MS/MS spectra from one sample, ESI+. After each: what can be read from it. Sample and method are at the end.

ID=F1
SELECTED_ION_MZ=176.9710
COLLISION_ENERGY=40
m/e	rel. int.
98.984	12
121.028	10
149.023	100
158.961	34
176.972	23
Tentative composition CH7O6P2+. The call may need more than this one scan. Much of the strong signal is not assigned to this ion. The spectrum may be mixed. Eluted at 416 s.

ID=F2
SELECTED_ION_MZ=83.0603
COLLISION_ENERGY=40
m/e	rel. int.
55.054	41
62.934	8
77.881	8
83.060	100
Ion formula C4H7N2+; adduct and structure open. Eluted at 422 s.

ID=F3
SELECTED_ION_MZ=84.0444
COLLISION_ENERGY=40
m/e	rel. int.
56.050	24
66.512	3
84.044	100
Ion formula C4H6NO+; adduct and structure open. Possibly formed in the source. (p = 0.98). Eluted at 421 s.
Peak assignments: 84.044: precursor; 56.050: C3H6N+ loss of CO

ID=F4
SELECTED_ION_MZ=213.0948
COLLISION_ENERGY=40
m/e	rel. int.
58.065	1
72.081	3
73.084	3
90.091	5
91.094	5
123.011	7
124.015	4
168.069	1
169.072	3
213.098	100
Fragments with one fitting formula: 90.091 C4H12NO+, 58.065 C3H8N+. The spectrum may be mixed. Eluted at 419 s.

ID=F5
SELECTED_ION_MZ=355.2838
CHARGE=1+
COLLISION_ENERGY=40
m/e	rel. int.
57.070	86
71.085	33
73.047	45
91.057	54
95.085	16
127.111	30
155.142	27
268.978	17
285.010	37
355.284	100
Tentative composition C21H39O4+. (p = 0.70). Eluted at 420 s.
Peak assignments: 355.284: precursor; 155.142: C10H19O+; 127.111: C8H15O+; 95.085: C7H11+; 71.085: C5H11+; 57.070: C4H9+

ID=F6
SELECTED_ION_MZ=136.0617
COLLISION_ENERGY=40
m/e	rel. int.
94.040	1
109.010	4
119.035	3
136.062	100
Ion formula C5H6N5+; adduct and structure open. (p = 1.00) The spectrum may be mixed. Eluted at 412 s.
Peak assignments: 136.062: precursor; 119.035: C5H3N4+ loss of NH3; 94.040: C4H4N3+ loss of CH2N2

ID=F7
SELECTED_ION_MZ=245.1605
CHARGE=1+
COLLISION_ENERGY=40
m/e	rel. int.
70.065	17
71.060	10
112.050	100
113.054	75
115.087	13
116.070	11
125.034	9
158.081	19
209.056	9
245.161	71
Ion C10H21N4O3+, likely [M+H]+ of C10H20N4O3; structure open. Class: Carboxylic acids and derivatives. A better scan would help confirm this. (p = 0.92) The spectrum may be mixed. Eluted at 411 s.
Structure candidates for C10H20N4O3 [M+H]+, most likely first: CN=C(NC)NCCCC(NC(C)=O)C(=O)O (in silico), p=0.20; none of these, p=0.80
Peak assignments: 245.161: precursor; 158.081: C7H12NO3+ loss of C3H9N3; 125.034: C5H5N2O2+; 116.070: C5H10NO2+; 115.087: C5H11N2O+; 112.050: C4H6N3O+; 71.060: C3H7N2+; 70.065: C4H8N+

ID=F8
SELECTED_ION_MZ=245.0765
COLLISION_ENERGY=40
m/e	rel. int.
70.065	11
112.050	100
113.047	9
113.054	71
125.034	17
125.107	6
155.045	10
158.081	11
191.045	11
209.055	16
Ion formula C9H13N2O6+; adduct and structure open. The spectrum may be mixed. Eluted at 413 s.

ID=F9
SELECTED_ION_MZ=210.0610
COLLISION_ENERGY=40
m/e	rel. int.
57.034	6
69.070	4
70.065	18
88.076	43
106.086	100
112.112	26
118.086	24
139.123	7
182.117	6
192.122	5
Tentative composition C6H12NO7+. This ion alone may not settle the call. (p = 0.56) The spectrum may be mixed. Eluted at 422 s.
Peak assignments: 88.076: C4H10NO+; 70.065: C4H8N+; 57.034: C3H5O+

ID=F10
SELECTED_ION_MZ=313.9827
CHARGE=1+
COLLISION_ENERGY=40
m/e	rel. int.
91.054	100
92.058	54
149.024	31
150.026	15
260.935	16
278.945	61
Neutral losses: H2O + NH3 to 278.945. Fragments with one fitting formula: 91.054 C7H7+. Possible markers: 91.054 (benzyl or tropylium). Eluted at 412 s.

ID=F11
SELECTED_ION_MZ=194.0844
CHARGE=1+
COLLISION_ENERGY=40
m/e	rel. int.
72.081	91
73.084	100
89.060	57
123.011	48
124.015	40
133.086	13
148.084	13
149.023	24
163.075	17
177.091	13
Tentative composition C7H16NO3S+. Much of the strong signal is not assigned to this ion. Eluted at 425 s.

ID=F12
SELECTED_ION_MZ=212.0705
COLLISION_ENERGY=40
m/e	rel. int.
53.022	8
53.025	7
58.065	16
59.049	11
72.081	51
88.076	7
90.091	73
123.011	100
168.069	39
Fragments with one fitting formula: 90.091 C4H12NO+, 88.076 C4H10NO+, 72.081 C4H10N+, 59.049 C3H7O+, 58.065 C3H8N+. The spectrum may be mixed. Eluted at 417 s.

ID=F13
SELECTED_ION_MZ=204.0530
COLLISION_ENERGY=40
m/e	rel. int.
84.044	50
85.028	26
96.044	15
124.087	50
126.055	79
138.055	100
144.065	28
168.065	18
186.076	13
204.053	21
Ion formula C8H11KN3O+; adduct and structure open. This ion alone may not settle the call. The spectrum may be mixed. Eluted at 418 s.

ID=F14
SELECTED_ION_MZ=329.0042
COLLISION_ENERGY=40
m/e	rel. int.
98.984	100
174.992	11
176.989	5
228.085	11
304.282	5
Formula candidates: C12H10O9P+, score 0.10. Eluted at 417 s.

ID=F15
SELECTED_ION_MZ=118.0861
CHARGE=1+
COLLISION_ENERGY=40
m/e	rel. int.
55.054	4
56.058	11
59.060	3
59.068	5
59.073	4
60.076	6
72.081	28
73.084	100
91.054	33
Ion formula C5H12NO2+; adduct and structure open. Possibly formed in the source. Much of the strong signal is not assigned to this ion. Eluted at 425 s.

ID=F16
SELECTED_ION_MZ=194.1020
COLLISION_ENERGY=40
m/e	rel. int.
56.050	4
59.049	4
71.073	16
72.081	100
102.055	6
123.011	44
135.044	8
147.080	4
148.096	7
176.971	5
Tentatively CC(NCC(O)C(O)CO)C(=O)O or a related isomer (C7H15NO5, [M+H]+). Class: Carboxylic acids and derivatives. (p = 0.59) The spectrum may be mixed. Eluted at 425 s.
Structure candidates for C7H15NO5 [M+H]+, most likely first: CC(NCC(O)C(O)CO)C(=O)O, p=0.44; CC(O)C(NC(C)C(O)O)C(=O)O, p=0.10; none of these, p=0.46
Peak assignments: 148.096: C6H14NO3+ loss of CH2O2; 102.055: C4H8NO2+ loss of C3H8O3; 72.081: C4H10N+

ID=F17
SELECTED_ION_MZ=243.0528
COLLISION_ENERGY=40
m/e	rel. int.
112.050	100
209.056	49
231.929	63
Ion formula C11H12KN2O2+; adduct and structure open. This ion alone may not settle the call. Much of the strong signal is not assigned to this ion. Eluted at 412 s.

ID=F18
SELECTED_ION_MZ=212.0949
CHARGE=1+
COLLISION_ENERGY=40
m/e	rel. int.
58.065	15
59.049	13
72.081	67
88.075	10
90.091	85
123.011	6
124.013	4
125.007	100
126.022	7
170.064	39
Ion C7H18NO4S+, likely [M+H]+ of C7H17NO4S; structure open. (p = 0.74). Eluted at 420 s.
Structure candidates for C7H17NO4S [M+H]+, most likely first: C[N+](C)(CCO)CCCS(=O)(=O)[O-], p=0.34; CCN(CCO)CCCS(=O)(=O)O (in silico), p=0.04; none of these, p=0.62
Peak assignments: 126.022: C2H8NO3S+ loss of C5H10O; 123.011: C3H7O3S+ loss of C4H11NO; 90.091: C4H12NO+; 88.075: C4H10NO+; 72.081: C4H10N+; 59.049: C3H7O+; 58.065: C3H8N+

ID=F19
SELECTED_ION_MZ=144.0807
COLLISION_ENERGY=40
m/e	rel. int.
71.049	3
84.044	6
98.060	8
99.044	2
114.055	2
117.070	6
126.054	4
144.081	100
Ion formula C10H10N+; adduct and structure open. The spectrum may be mixed. Eluted at 410 s.

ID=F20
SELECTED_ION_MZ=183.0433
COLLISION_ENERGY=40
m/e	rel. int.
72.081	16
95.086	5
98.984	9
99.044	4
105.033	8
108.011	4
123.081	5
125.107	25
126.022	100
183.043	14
[M+H]+ of C4H10N2O4S; best candidate, uncertain: 2-[(2-aminoacetyl)amino]ethanesulfonic acid, NCC(=O)NCCS(=O)(=O)O. Class: Carboxylic acids and derivatives. (p = 0.67) The spectrum may be mixed. Eluted at 418 s.
Structure candidates for C4H10N2O4S [M+H]+, most likely first: 2-[(2-aminoacetyl)amino]ethanesulfonic acid, NCC(=O)NCCS(=O)(=O)O, p=0.67; none of these, p=0.33
Peak assignments: 183.043: precursor; 126.022: C2H8NO3S+ loss of C2H3NO; 72.081: C4H10N+

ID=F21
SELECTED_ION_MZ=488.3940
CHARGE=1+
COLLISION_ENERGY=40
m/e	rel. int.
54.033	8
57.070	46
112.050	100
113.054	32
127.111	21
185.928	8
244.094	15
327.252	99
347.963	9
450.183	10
Ion formula C27H54NO6+; adduct and structure open. Class: Glycerolipids. (p = 0.90). Eluted at 411 s.
Peak assignments: 327.252: C19H35O4+; 127.111: C8H15O+; 57.070: C4H9+

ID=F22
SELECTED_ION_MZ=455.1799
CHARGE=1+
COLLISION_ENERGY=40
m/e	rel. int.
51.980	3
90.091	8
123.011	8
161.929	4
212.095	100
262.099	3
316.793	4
Fragments with one fitting formula: 90.091 C4H12NO+. Eluted at 411 s.

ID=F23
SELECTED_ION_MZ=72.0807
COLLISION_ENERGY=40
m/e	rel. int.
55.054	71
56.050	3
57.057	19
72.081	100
Ion formula C4H10N+; adduct and structure open. (p = 1.00). Eluted at 420 s.
Peak assignments: 72.081: precursor; 55.054: C4H7+ loss of NH3

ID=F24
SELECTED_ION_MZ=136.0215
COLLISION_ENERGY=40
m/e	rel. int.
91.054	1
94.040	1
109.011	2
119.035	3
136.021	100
Tentative composition C7H6NS+. Eluted at 419 s.

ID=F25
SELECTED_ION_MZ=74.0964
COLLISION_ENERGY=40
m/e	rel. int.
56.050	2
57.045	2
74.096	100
Tentative composition C4H12N+. Eluted at 414 s.

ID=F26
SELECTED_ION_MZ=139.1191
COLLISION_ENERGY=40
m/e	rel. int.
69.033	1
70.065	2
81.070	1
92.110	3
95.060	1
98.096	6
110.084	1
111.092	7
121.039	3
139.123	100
No confident match or formula. The spectrum may be mixed. Eluted at 410 s.

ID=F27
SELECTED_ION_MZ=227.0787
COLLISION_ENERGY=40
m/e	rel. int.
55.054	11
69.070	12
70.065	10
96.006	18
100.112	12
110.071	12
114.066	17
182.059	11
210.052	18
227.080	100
[M+Na]+ of C11H12N2O2; best candidate, uncertain: Tryptophan, NC(Cc1c[nH]c2ccccc12)C(=O)O. (p = 0.61). Eluted at 410 s.
Structure candidates for C11H12N2O2 [M+Na]+, most likely first: Tryptophan, NC(Cc1c[nH]c2ccccc12)C(=O)O, p=0.61; none of these, p=0.39
Peak assignments: 227.080: precursor; 210.052: C11H9NNaO2+ loss of NH3; 96.006: C2H3NNaO2+; 70.065: C4H8N+; 69.070: C5H9+; 55.054: C4H7+

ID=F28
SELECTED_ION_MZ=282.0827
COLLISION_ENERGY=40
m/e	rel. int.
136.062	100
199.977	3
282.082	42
Tentative composition C10H12N5O5+. (p = 0.52). Eluted at 416 s.
Structure candidates for C10H11N5O5 [M+H]+, most likely first: 9-riburonosyladenine, Nc1ncnc2c1ncn2C1OC(C(=O)O)C(O)C1O, p=0.32; none of these, p=0.68
Peak assignments: 282.082: precursor; 136.062: C5H6N5+

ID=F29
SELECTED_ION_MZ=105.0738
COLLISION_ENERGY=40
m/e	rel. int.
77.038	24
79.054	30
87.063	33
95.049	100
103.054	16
Neutral losses: H2O to 87.063. Eluted at 416 s.

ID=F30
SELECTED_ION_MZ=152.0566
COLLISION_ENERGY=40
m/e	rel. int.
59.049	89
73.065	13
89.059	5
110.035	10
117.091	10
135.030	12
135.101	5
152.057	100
Ion formula C5H6N5O+; adduct and structure open. The spectrum may be mixed. Eluted at 421 s.

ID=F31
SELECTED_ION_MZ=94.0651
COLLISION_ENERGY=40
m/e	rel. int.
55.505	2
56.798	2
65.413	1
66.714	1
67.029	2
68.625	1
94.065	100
Tentative composition C6H8N+. This ion alone may not settle the call. Eluted at 414 s.

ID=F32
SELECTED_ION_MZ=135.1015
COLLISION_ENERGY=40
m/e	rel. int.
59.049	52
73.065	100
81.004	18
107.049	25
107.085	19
Ion C6H15O3+, likely [M+H]+ of C6H14O3; structure open. Class: Organooxygen compounds. (p = 0.71). Eluted at 423 s.
Structure candidates for C6H14O3 [M+H]+, most likely first: Diglyme, COCCOCCOC, p=0.30; 1,2,6-Hexanetriol, OCCCCC(O)CO, p=0.21; 2-(2-Ethoxyethoxy)ethanol, CCOCCOCCO, p=0.07; none of these, p=0.42
Peak assignments: 73.065: C4H9O+ loss of C2H6O2; 59.049: C3H7O+ loss of C3H8O2

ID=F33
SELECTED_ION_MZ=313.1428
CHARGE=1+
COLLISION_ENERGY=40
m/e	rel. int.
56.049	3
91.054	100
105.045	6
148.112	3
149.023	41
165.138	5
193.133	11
Likely Benzyl butyl phthalate, CCCCOC(=O)c1ccccc1C(=O)OCc1ccccc1 or a close isomer (C19H20O4, [M+H]+). (p = 0.85). Eluted at 413 s.
Structure candidates for C19H20O4 [M+H]+, most likely first: Benzyl butyl phthalate, CCCCOC(=O)c1ccccc1C(=O)OCc1ccccc1, p=0.85; none of these, p=0.15
Peak assignments: 149.023: C8H5O3+; 91.054: C7H7+

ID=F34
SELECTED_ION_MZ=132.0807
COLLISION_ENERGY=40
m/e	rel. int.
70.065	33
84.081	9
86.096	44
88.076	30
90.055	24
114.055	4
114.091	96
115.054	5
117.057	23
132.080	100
Ion formula C9H10N+; adduct and structure open. The spectrum may be mixed. Eluted at 412 s.

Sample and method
Acquired on: Thermo Q Exactive HF-X Orbitrap
Sample metadata: method: data-dependent MS/MS, positive mode; run type: pooled QC; material: Brain; chromatography: HILIC; SeQuant ZIC- pHILIC (150 x 2.1mm,5um)
Data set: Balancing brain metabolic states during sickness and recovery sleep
